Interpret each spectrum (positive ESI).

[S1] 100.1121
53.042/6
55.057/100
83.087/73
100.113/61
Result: The ion is C6H14N+. RT = 2.9 min

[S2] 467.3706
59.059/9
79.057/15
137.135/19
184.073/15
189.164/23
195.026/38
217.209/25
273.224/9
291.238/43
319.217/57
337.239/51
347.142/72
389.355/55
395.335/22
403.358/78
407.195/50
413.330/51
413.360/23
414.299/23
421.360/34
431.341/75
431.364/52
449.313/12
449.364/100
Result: Best ion formula, uncertain: C28H51O5+. This scan alone may not settle the call. RT = 1.2 min

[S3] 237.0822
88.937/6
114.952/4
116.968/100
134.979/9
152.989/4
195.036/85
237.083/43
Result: Probably not a sample metabolite as such: calcium adduct ion, CaC8H21O3S+. Estimated probability 0.93. RT = 3.1 min

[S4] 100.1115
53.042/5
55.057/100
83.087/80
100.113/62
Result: The ion is C6H14N+. RT = 2.4 min

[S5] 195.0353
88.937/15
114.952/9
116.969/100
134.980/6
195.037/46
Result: Reads as inorganic or metal-containing ion. Estimated probability 0.80. RT = 1.3 min

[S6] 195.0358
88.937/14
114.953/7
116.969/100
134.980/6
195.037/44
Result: Reads as inorganic or metal-containing ion. Estimated probability 0.80. RT = 0.9 min

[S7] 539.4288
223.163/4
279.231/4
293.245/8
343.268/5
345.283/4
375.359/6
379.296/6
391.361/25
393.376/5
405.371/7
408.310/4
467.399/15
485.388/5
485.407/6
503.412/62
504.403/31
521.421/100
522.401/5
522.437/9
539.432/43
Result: Best ion formula, uncertain: C32H59O6+. Estimated probability 0.54. RT = 1.6 min.
Annotated peaks: 279.231 C18H31O2+; 391.361 C26H47O2+; 393.376 C26H49O2+; 405.371 C27H49O2+; 503.412 C32H55O4+ (loss of 2 H2O); 521.421 C32H57O5+ (loss of H2O); 539.432 C32H59O6+ precursor

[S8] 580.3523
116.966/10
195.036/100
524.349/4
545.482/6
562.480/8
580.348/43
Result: Candidate ion formulas, none certain: C28H56NO7P2+, score 0.13. RT = 3.2 min

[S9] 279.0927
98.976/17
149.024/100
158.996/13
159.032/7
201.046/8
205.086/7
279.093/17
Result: The ion is C18H16OP+. Some main peaks are unassigned, so the spectrum may be mixed. RT = 1.3 min

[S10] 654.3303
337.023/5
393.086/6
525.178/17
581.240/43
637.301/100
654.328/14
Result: Best ion formula, uncertain: C33H54NO8P2+. RT = 2.7 min

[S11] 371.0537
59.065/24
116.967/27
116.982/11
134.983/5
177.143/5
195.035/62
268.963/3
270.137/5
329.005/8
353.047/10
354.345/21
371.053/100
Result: Reads as metal adduct ion. This scan alone may not settle the call. Estimated probability 0.73. RT = 2.9 min

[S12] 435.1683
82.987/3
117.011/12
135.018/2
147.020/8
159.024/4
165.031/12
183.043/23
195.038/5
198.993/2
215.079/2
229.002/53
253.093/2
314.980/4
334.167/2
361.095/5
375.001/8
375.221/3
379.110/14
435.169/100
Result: Ion C19H33O7P2+, likely [M+H]+ of C19H32O7P2; structure open. Estimated probability 0.78. RT = 2.0 min.
Structure candidates for C19H32O7P2 [M+H]+, most likely first: CC(C)(C)c1ccc(OP2OCC(CO)(COP(O)O)CO2)c(C(C)(C)C)c1 (in silico), p=0.18; something else, p=0.82
Annotated peaks: 147.020 C5H8O3P+; 165.031 C5H10O4P+; 229.002 C5H11O6P2+; 361.095 C15H23O6P2+ (loss of C4H10O); 379.110 C15H25O7P2+ (loss of C4H8); 435.169 C19H33O7P2+ precursor

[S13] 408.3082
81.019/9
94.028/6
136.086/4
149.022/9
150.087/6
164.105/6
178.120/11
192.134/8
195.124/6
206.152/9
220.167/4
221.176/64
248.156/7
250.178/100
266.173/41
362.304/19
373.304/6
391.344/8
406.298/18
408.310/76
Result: The ion is C24H42NO4+. This scan alone may not settle the call. RT = 3.1 min

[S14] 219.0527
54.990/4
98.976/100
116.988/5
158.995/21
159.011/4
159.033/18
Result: Reads as metal adduct ion. Estimated probability 0.60. RT = 2.9 min

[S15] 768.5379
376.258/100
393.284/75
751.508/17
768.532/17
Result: Tentatively CC(C)(C)C(=O)Nc1cc(NC(=O)C(C)(C)C)cc(NC(=O)C(C)(C)C)c1 (C21H33N3O3, [2M+NH4]+). Class: Benzene and substituted derivatives. Another ion of the same compound would help confirm this. Estimated probability 0.51. RT = 0.6 min.
Annotated peaks: 751.508 C42H67N6O6+ (loss of NH3); 768.532 C42H70N7O6+ precursor

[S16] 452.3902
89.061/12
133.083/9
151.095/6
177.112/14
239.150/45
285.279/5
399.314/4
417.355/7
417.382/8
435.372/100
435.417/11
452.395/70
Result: [M+NH4]+ of C24H50O6; a weak lead is CCCCCCCCCCCCCCOCCOCCOCCOCCOCCO or something close to it. This scan alone may not settle the call. Estimated probability 0.51. RT = 2.7 min.
Structure candidates for C24H50O6 [M+NH4]+, most likely first: CCCCCCCCCCCCCCOCCOCCOCCOCCOCCO, p=0.51; something else, p=0.49
Annotated peaks: 239.150 C10H23O6+; 435.372 C24H51O6+ (loss of NH3); 452.395 C24H54NO6+ precursor

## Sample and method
Organism or sample type: Homo sapiens
Sample metadata: time: baseline before first ECT; treatment: electroconvulsive therapy; method: QTOF positive mode; clinical group: treatment-resistant depression; material: blood plasma
Study: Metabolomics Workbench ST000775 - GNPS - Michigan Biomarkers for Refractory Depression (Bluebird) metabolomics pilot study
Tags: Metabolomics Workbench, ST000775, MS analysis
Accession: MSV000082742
